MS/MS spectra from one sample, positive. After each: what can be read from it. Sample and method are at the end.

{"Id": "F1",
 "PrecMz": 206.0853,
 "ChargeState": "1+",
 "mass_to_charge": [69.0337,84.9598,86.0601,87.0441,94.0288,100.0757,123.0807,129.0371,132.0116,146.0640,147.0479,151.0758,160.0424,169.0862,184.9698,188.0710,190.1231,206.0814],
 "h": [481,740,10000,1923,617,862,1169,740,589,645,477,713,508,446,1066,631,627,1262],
 "label": ["C4H5O+","","C4H8NO+","C4H7O2+","C5H4NO+","C5H10NO+","C8H11O+","C6H9OS+","C4H6NO2S+","C6H12NOS+","C6H11O2S+","","C6H10NO2S+","","","","",""]}
Assignment: Ion formula probably C8H16NO3S+. This scan alone may not settle the call. It comes off at 1.7 min.

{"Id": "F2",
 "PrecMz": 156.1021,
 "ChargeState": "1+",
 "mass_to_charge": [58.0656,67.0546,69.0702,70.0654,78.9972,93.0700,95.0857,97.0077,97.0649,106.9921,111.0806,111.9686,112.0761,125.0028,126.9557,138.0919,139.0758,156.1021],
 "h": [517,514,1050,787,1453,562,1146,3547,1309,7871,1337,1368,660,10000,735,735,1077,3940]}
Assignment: Ion formula C8H14NO2+; adduct and structure open. Some main peaks are unassigned, so the spectrum may be mixed. It comes off at 1.8 min.

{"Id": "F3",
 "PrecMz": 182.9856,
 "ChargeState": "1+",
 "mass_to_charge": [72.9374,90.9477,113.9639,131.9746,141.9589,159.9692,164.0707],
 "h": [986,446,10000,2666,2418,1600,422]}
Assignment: Reads as inorganic or metal-containing ion. It comes off at 1.8 min.

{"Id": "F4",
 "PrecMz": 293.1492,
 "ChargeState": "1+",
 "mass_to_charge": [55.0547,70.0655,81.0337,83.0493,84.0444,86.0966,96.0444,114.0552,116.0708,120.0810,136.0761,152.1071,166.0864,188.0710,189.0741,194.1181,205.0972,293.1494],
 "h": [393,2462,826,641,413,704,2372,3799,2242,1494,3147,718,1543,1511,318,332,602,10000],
 "label": ["C4H7+","C4H8N+","C5H5O+","C5H7O+","C4H6NO+","C5H12N+","C5H6NO+","C5H8NO2+","C5H10NO2+","C8H10N+","C8H10NO+","C9H14NO+","C9H12NO2+","C11H10NO2+","","C11H16NO2+","C11H13N2O2+","C15H21N2O4+ (precursor)"]}
Assignment: C15H21N2O4+; most likely C15H20N2O4 as [M+H]+. No structure assigned. This scan alone may not settle the call. It comes off at 1.7 min.

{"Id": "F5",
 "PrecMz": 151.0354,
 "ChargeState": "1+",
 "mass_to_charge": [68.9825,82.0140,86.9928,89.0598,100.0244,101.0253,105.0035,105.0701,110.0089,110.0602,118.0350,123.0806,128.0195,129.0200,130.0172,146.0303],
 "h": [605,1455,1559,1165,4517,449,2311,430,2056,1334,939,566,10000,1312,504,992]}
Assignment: Probably not a sample metabolite as such: magnesium adduct ion, MgC5H7N2O2+. It comes off at 1.7 min.

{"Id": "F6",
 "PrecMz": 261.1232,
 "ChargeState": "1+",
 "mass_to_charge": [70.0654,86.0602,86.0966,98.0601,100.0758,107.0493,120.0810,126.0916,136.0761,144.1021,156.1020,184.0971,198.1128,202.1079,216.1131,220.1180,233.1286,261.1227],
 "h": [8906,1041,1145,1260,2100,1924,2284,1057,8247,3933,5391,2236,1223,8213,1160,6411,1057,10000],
 "label": ["C4H8N+","C4H8NO+","C5H12N+","C5H8NO+","C5H10NO+","C7H7O+","C8H10N+","C7H12NO+","C8H10NO+","","C8H14NO2+","C9H14NO3+","","","","","C13H17N2O2+","C14H17N2O3+ (precursor)"]}
Assignment: Tentatively cyclo(tyrosyl-prolyl), O=C1NC(Cc2ccc(O)cc2)C(=O)N2CCCC12 or a related isomer (C14H16N2O3, [M+H]+). It comes off at 1.6 min.
Structure candidates for C14H16N2O3 [M+H]+, most likely first: cyclo(tyrosyl-prolyl), O=C1NC(Cc2ccc(O)cc2)C(=O)N2CCCC12 64%; O=C1NC2CCCN(C2=O)C1Cc1ccc(O)cc1 4%; other 32%

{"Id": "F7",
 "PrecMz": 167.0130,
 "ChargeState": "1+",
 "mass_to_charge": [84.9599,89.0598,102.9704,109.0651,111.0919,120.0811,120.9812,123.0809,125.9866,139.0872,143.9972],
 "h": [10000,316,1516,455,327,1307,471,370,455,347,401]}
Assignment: Probably not a sample metabolite as such: calcium adduct ion, CaC5H7N2O2+. It comes off at 1.8 min.

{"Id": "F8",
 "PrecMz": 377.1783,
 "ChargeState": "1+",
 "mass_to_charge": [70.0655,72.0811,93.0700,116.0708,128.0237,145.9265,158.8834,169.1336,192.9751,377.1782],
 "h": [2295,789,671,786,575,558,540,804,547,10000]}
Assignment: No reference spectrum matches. Formula: undetermined. By mass alone: 169.1336 C9H17N2O+, 116.0708 C5H10NO2+, 93.0700 C7H9+, 72.0811 C4H10N+, 70.0655 C4H8N+. Possible markers: 70.0655 (proline immonium). It comes off at 1.6 min.

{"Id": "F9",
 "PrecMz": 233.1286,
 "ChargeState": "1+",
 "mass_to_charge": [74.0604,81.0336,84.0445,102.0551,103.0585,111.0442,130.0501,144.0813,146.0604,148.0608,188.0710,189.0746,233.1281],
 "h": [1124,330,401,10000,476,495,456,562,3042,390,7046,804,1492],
 "label": ["C3H8NO+","","C4H6NO+","C4H8NO2+","","C6H7O2+","","C10H10N+","C9H8NO+","","C11H10NO2+","","C13H17N2O2+ (precursor)"]}
Assignment: Tentatively 2-(dimethylamino)-3-(1H-indol-3-yl)propanoic acid, CN(C)C(Cc1c[nH]c2ccccc12)C(=O)O (C13H16N2O2, [M+H]+). It comes off at 1.7 min.
Structure candidates for C13H16N2O2 [M+H]+, most likely first: 2-(dimethylamino)-3-(1H-indol-3-yl)propanoic acid, CN(C)C(Cc1c[nH]c2ccccc12)C(=O)O 70%; other 30%

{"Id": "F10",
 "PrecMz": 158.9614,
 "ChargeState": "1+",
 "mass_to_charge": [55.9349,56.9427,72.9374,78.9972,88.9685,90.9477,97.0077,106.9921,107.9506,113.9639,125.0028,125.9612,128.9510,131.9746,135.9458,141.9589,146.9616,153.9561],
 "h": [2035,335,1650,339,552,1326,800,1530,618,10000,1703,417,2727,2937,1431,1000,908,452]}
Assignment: Reads as inorganic or metal-containing ion. It comes off at 1.8 min.

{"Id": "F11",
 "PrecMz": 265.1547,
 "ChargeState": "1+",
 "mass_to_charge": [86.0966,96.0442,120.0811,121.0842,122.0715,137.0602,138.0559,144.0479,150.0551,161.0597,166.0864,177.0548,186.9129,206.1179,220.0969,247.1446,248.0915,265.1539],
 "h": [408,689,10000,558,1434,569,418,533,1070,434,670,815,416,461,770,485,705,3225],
 "label": ["C5H12N+","C5H6NO+","C8H10N+","","","C8H9O2+","C7H8NO2+","","C8H8NO2+","C10H9O2+","C9H12NO2+","C10H9O3+","","C12H16NO2+","C12H14NO3+","C14H19N2O2+","","C14H21N2O3+ (precursor)"]}
Assignment: [M+H]+ of C14H20N2O3; probably Phenylalanylvaline, CC(C)C(NC(=O)C(N)Cc1ccccc1)C(=O)O or a near isomer. It comes off at 1.7 min.
Structure candidates for C14H20N2O3 [M+H]+, most likely first: Phenylalanylvaline, CC(C)C(NC(=O)C(N)Cc1ccccc1)C(=O)O 83%; other 17%

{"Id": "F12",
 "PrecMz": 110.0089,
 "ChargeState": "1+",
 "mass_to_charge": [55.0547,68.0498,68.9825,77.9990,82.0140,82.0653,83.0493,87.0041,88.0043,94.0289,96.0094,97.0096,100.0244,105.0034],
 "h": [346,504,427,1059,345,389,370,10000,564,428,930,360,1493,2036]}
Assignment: Probably not a sample metabolite as such: magnesium adduct ion, MgC3H4NO2+. It comes off at 1.8 min.

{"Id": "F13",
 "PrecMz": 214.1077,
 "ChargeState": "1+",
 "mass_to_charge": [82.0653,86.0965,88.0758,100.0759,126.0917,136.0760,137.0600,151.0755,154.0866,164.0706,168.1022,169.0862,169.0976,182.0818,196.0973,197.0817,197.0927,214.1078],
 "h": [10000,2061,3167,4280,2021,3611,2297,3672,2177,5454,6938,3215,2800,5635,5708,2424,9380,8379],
 "label": ["C5H8N+","C5H12N+","C4H10NO+","C5H10NO+","C7H12NO+","C8H10NO+","C8H9O2+","C9H11O2+","C8H12NO2+","C9H10NO2+","C9H14NO2+","C9H13O3+","","C9H12NO3+","C10H14NO3+","C10H13O4+","","C10H16NO4+ (precursor)"]}
Assignment: C10H16NO4+; most likely C10H15NO4 as [M+H]+. No structure assigned. It comes off at 1.7 min.

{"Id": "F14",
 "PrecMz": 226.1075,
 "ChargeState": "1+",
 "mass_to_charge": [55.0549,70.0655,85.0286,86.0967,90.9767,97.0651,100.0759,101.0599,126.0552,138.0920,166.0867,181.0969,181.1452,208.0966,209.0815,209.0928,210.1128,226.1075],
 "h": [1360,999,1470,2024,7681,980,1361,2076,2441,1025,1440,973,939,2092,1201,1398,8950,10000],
 "label": ["C4H7+","C4H8N+","C4H5O2+","C5H12N+","","C6H9O+","C5H10NO+","C5H9O2+","C6H8NO2+","C8H12NO+","C9H12NO2+","","","C11H14NO3+","C11H13O4+","","","C11H16NO4+ (precursor)"]}
Assignment: C11H16NO4+; most likely C11H15NO4 as [M+H]+. No structure assigned. It comes off at 1.7 min.

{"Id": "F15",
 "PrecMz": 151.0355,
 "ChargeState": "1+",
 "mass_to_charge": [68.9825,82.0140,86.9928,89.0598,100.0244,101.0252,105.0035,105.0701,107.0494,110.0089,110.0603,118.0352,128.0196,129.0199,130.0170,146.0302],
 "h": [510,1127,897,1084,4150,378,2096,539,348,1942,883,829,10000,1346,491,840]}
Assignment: Probably not a sample metabolite as such: magnesium adduct ion, MgC5H7N2O2+. It comes off at 1.9 min.
